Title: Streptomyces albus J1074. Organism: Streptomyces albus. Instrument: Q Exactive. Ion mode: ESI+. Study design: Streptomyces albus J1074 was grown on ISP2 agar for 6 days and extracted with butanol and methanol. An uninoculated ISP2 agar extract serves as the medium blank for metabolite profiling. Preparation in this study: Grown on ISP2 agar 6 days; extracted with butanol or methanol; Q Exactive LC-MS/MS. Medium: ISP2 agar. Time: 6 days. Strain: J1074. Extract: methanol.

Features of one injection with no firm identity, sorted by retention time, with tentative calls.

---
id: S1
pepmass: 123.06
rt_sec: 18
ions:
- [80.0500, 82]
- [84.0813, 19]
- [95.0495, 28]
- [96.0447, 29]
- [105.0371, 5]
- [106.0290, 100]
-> Not annotated.

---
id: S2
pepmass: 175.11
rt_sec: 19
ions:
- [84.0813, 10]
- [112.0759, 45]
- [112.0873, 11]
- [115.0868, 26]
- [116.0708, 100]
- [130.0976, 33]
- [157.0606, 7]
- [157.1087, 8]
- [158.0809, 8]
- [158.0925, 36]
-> Low-mass fragments fit 84.0813 C5H10N+.

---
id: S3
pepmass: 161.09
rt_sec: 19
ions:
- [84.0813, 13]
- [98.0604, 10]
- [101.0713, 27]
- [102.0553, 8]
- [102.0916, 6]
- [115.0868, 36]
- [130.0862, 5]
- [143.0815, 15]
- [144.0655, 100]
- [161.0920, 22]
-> Not annotated.

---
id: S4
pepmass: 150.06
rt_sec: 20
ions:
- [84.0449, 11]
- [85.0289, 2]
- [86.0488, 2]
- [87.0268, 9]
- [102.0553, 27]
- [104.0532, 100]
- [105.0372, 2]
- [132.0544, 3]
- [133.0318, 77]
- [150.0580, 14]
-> Low-mass fragments fit 102.0553 C4H8NO2+.

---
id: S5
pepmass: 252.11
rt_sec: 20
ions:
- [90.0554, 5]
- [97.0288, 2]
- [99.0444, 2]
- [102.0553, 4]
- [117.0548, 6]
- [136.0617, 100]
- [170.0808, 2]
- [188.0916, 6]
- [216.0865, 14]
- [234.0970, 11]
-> Low-mass fragments fit 117.0548 C5H9O3+.

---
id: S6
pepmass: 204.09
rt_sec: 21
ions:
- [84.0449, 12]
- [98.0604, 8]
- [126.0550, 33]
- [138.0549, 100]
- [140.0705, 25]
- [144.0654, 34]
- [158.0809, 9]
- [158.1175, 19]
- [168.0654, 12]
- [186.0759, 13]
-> Low-mass fragments fit 98.0604 C5H8NO+, 84.0449 C4H6NO+.

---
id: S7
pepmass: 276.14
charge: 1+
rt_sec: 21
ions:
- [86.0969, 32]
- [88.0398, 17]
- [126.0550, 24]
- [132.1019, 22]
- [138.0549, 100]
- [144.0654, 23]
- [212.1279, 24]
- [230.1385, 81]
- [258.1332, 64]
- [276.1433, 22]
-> Low-mass fragments fit 88.0398 C3H6NO2+, 86.0969 C5H12N+. Often a marker: 86.0969 (leucine or isoleucine immonium); isomers are possible.

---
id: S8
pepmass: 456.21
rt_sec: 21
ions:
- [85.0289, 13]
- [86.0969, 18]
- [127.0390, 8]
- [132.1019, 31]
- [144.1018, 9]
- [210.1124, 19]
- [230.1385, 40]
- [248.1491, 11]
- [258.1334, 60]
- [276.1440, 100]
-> Low-mass fragments fit 86.0969 C5H12N+, 85.0289 C4H5O2+. Often a marker: 86.0969 (leucine or isoleucine immonium); isomers are possible.

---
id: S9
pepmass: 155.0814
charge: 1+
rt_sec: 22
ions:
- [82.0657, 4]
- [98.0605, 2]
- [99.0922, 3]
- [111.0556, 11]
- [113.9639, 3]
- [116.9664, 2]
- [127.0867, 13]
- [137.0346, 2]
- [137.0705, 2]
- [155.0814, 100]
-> Low-mass fragments fit 111.0556 C5H7N2O+, 99.0922 C5H11N2+, 98.0605 C5H8NO+, 82.0657 C5H8N+.

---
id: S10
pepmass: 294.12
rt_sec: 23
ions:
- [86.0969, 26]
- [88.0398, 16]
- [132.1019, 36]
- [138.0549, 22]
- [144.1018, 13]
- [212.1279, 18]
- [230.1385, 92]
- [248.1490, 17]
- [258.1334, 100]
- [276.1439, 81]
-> Low-mass fragments fit 88.0398 C3H6NO2+, 86.0969 C5H12N+. Often a marker: 86.0969 (leucine or isoleucine immonium); isomers are possible.

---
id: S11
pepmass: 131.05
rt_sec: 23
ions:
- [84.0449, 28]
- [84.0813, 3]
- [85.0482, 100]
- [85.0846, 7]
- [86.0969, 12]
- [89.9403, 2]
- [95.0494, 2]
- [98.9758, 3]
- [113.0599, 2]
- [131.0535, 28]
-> No annotation.

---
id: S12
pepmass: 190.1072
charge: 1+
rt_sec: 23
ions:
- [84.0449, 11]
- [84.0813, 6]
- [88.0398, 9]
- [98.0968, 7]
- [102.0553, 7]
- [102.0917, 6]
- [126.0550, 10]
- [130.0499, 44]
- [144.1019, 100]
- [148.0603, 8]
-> Low-mass fragments fit 130.0499 C5H8NO3+, 102.0917 C5H12NO+, 102.0553 C4H8NO2+, 98.0968 C6H12N+, 88.0398 C3H6NO2+, 84.0813 C5H10N+, 84.0449 C4H6NO+.

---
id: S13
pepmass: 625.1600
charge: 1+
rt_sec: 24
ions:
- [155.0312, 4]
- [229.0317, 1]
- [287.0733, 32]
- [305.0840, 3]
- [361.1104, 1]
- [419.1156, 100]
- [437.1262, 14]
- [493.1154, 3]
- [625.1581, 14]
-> Unknown.

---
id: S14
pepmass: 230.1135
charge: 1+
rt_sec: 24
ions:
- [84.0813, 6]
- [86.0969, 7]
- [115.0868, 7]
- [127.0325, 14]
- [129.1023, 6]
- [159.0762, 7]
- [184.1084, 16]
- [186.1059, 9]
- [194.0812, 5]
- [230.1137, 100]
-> Low-mass fragments fit 159.0762 C6H11N2O3+, 115.0868 C5H11N2O+, 86.0969 C5H12N+, 84.0813 C5H10N+. Often a marker: 86.0969 (leucine or isoleucine immonium), 84.0813 (lysine or pipecolate immonium); isomers are possible.

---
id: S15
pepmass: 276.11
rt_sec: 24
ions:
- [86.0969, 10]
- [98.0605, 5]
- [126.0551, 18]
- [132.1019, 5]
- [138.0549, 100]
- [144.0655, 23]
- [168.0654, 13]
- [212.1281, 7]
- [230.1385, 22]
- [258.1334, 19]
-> Low-mass fragments fit 144.0655 C6H10NO3+, 98.0605 C5H8NO+, 86.0969 C5H12N+.

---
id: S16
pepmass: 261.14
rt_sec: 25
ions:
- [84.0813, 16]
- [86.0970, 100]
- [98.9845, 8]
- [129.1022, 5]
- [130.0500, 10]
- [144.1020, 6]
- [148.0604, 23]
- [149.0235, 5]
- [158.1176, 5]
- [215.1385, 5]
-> Low-mass fragments fit 86.0970 C5H12N+, 84.0813 C5H10N+. Often a marker: 86.0970 (leucine or isoleucine immonium), 84.0813 (lysine or pipecolate immonium); isomers are possible.

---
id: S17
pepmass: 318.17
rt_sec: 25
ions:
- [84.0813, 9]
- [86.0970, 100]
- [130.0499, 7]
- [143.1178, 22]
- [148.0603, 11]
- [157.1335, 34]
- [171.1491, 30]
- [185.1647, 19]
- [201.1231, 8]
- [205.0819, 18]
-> Low-mass fragments fit 130.0499 C5H8NO3+, 86.0970 C5H12N+, 84.0813 C5H10N+. Often a marker: 86.0970 (leucine or isoleucine immonium); isomers are possible.

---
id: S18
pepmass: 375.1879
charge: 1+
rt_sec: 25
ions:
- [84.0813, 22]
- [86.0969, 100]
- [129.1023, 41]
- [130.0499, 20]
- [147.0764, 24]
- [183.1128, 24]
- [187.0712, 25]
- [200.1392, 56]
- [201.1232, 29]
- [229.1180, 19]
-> Low-mass fragments fit 147.0764 C5H11N2O3+, 130.0499 C5H8NO3+, 86.0969 C5H12N+, 84.0813 C5H10N+. Often a marker: 86.0969 (leucine or isoleucine immonium), 84.0813 (lysine or pipecolate immonium); isomers are possible.

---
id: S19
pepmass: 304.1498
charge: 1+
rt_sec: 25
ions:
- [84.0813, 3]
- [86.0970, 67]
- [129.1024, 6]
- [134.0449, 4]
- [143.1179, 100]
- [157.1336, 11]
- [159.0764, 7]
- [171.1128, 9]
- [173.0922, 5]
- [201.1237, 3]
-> Low-mass fragments fit 159.0764 C6H11N2O3+, 86.0970 C5H12N+. Often a marker: 86.0970 (leucine or isoleucine immonium); isomers are possible.

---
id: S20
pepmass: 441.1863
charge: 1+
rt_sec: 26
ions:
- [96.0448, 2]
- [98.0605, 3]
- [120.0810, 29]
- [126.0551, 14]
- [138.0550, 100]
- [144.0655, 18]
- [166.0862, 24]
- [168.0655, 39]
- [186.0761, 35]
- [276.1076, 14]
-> Low-mass fragments fit 144.0655 C6H10NO3+, 120.0810 C8H10N+. Often a marker: 120.0810 (phenylalanine immonium); isomers are possible.

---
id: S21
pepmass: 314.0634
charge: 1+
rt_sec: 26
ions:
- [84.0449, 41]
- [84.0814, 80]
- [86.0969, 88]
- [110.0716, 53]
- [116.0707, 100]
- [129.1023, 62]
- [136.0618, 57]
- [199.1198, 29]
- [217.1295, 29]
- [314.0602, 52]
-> Low-mass fragments fit 116.0707 C5H10NO2+, 86.0969 C5H12N+, 84.0814 C5H10N+, 84.0449 C4H6NO+. Often a marker: 86.0969 (leucine or isoleucine immonium), 84.0814 (lysine or pipecolate immonium), 84.0449 (glutamate or glutamine fragment); isomers are possible.

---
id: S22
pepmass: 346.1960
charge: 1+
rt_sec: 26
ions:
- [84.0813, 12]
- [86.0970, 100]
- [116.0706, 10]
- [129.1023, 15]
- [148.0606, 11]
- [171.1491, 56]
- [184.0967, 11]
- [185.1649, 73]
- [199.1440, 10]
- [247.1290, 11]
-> Low-mass fragments fit 116.0706 C5H10NO2+, 86.0970 C5H12N+, 84.0813 C5H10N+. Often a marker: 86.0970 (leucine or isoleucine immonium); isomers are possible.

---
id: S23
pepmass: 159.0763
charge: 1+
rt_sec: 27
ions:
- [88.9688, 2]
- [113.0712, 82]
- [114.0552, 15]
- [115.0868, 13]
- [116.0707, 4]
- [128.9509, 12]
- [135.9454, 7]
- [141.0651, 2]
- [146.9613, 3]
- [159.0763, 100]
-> Low-mass fragments fit 116.0707 C5H10NO2+, 115.0868 C5H11N2O+, 114.0552 C5H8NO2+, 113.0712 C5H9N2O+. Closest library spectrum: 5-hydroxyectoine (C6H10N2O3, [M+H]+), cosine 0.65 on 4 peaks; too weak to name it.

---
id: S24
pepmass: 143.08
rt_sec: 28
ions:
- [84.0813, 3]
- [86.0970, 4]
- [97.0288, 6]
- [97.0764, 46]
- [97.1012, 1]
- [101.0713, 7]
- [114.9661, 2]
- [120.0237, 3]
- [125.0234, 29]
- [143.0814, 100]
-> Low-mass fragments fit 101.0713 C4H9N2O+, 97.0764 C5H9N2+, 97.0288 C5H5O2+.

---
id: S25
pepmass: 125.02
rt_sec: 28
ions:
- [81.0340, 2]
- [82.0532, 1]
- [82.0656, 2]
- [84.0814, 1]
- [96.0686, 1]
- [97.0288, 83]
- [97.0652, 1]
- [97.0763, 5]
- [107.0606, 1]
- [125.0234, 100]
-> Not annotated.

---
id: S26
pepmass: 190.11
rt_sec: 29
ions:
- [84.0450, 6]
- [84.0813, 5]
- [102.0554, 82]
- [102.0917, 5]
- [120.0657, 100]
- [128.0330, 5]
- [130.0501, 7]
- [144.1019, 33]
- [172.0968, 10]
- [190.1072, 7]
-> Low-mass fragments fit 84.0813 C5H10N+.

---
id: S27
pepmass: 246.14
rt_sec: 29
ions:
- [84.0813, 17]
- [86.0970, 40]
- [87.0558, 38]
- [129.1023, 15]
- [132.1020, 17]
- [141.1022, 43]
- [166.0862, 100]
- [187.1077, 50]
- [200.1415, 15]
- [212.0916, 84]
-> Low-mass fragments fit 87.0558 C3H7N2O+.

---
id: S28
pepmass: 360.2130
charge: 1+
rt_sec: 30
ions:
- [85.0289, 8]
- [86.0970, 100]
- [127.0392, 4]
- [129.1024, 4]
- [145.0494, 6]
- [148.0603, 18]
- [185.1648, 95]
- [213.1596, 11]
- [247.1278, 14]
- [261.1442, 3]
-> Low-mass fragments fit 86.0970 C5H12N+, 85.0289 C4H5O2+. Often a marker: 86.0970 (leucine or isoleucine immonium); isomers are possible.

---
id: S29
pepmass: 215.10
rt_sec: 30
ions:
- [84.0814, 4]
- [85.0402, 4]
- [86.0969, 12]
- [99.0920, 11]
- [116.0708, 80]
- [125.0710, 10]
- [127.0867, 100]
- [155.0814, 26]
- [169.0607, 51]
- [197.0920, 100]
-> Low-mass fragments fit 169.0607 C7H9N2O3+, 116.0708 C5H10NO2+, 99.0920 C5H11N2+, 86.0969 C5H12N+.

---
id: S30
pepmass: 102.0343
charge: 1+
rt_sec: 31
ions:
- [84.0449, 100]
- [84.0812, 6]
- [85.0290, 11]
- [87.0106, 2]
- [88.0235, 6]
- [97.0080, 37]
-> No confident match or formula.
